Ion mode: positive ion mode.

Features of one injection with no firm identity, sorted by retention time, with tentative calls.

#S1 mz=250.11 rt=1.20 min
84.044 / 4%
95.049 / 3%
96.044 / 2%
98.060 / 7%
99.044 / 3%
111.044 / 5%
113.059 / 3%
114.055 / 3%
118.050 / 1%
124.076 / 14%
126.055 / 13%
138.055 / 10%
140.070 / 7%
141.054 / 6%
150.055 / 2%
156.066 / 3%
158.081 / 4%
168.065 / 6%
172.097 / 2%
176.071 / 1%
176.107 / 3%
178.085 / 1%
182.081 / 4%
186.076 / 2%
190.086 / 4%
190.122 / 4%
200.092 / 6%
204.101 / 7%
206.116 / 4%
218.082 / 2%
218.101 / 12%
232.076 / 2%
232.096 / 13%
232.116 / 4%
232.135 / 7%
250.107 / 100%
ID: Small ions: 172.097 C8H14NO3+, 158.081 C7H12NO3+, 118.050 C4H8NO3+, 114.055 C5H8NO2+, 113.059 C6H9O2+, 99.044 C5H7O2+, 98.060 C5H8NO+, 84.044 C4H6NO+. Often a marker: 84.044 (glutamate or glutamine fragment); isomers are possible. Formula: undetermined. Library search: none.

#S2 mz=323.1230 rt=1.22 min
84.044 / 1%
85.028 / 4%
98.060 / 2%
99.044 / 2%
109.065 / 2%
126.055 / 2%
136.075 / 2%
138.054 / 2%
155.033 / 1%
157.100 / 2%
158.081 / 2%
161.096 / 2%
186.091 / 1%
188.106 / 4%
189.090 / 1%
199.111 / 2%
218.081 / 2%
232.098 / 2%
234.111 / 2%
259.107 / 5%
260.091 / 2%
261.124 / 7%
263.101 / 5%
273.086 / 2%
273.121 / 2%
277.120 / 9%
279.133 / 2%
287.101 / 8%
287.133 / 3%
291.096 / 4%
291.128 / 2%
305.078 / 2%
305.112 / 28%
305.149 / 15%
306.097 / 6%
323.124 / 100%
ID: Small ions: 158.081 C7H12NO3+, 157.100 C12H13+, 136.075 C8H10NO+, 126.055 C6H8NO2+, 109.065 C7H9O+, 99.044 C5H7O2+, 98.060 C5H8NO+, 85.028 C4H5O2+, 84.044 C4H6NO+. Formula: undetermined. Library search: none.

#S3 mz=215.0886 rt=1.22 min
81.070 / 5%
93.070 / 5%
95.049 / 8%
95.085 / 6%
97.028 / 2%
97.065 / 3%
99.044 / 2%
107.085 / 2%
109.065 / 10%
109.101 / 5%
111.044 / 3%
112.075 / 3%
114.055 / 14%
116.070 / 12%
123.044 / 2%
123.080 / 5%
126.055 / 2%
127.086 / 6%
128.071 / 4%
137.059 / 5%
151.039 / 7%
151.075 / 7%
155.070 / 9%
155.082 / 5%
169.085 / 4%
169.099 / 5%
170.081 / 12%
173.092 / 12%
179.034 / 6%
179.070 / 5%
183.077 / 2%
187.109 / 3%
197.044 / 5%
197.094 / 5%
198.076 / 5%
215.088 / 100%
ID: Small ions: 173.092 C7H13N2O3+, 170.081 C8H12NO3+, 155.082 C7H11N2O2+, 112.075 C6H10NO+. Formula: undetermined. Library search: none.
